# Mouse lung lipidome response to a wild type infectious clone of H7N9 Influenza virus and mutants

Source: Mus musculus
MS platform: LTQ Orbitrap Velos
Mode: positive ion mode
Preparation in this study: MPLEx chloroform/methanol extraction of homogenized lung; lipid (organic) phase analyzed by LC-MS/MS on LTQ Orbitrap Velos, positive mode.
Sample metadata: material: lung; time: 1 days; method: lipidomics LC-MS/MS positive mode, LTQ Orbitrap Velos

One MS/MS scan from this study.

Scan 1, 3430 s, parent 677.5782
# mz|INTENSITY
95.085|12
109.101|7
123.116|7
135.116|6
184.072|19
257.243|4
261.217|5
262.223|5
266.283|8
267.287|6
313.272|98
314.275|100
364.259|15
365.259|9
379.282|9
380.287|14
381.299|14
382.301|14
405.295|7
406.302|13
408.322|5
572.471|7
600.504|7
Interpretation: Fragments with one fitting formula: 135.116 C10H15+, 123.116 C9H15+, 109.101 C8H13+, 95.085 C7H11+.
